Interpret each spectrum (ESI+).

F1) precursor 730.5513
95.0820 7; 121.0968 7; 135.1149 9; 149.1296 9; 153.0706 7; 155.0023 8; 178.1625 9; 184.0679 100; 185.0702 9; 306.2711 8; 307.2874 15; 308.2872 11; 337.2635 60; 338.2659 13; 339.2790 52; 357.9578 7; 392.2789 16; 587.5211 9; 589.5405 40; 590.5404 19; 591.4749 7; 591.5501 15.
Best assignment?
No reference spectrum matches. Formula: undetermined. Observed at 641 s.

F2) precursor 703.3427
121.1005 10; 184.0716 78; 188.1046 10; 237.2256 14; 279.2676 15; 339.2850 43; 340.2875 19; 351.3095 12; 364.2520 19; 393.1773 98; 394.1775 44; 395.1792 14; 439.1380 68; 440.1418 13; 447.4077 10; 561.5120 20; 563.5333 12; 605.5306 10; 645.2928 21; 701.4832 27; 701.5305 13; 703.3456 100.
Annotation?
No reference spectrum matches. Ranked ion formulas (unconfirmed): C40H46F3N4O4+, score 0.84. Top candidate: [M+H]+ of C40H45F3N4O4. Under C40H46F3N4O4+: fragments: 645.2928 C38H40F3N2O4+, 279.2676 C19H35O+, 121.1005 C9H13+. Observed at 630 s.

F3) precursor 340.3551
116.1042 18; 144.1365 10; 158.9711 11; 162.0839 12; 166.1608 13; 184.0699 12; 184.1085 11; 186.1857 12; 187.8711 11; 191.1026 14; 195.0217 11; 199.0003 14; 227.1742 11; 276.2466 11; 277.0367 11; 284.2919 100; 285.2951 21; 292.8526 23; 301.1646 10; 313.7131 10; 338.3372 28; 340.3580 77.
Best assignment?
Best ion formula, uncertain: C22H46NO+. Much of the strong signal is not assigned to this ion. Observed at 658 s.

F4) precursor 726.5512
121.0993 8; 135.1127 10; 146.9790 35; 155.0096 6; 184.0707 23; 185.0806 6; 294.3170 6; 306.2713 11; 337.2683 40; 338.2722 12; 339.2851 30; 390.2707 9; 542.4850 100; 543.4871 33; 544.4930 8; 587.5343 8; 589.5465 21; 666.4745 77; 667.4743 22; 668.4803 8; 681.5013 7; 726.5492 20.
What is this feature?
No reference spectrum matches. Formula: undetermined. Precursor loses C3H9N to 667.4743. Observed at 649 s.

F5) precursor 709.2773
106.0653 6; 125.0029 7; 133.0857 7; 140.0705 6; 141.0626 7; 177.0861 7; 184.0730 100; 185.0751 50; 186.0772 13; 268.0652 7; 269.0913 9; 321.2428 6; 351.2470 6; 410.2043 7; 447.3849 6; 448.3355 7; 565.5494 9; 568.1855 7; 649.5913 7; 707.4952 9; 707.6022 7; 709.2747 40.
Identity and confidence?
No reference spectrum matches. Formula: undetermined. Fragments with one fitting formula: 140.0705 C7H10NO2+, 133.0857 C6H13O3+, 106.0653 C7H8N+. Observed at 653 s.

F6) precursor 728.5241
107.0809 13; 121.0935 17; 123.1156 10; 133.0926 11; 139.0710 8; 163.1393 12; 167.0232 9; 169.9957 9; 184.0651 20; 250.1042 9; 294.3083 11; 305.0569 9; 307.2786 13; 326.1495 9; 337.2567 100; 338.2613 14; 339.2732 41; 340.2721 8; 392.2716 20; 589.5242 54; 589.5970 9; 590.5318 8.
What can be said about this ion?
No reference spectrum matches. Formula: undetermined. Fragments with one fitting formula: 123.1156 C9H15+, 107.0809 C3H11N2O2+. Observed at 623 s.

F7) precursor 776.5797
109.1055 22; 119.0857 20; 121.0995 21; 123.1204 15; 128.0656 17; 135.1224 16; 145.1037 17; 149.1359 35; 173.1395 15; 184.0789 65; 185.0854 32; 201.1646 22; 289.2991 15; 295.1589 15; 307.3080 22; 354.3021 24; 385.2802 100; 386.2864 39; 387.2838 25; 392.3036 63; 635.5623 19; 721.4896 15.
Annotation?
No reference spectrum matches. Formula: undetermined. Precursor loses C2H8NO4P to 635.5623. Fragments with one fitting formula: 119.0857 C9H11+. Observed at 766 s.

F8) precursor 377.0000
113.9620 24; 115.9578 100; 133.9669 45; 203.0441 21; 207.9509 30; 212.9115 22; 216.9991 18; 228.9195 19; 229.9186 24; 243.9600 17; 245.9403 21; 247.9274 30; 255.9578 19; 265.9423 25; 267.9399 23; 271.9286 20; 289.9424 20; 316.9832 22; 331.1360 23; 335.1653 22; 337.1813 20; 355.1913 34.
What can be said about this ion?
Reads as inorganic or metal-containing ion. Observed at 1017 s.

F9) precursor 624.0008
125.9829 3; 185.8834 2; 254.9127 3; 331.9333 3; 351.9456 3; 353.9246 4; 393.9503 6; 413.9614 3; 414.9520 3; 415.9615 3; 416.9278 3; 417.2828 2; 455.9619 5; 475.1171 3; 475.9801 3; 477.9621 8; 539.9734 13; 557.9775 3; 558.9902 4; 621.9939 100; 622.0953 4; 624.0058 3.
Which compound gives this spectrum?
Reads as inorganic or metal-containing ion. Observed at 933 s.

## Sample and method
Source: Homo sapiens
MS platform: maXis
Run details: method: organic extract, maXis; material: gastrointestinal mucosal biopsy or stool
Title: Human dataset
Repository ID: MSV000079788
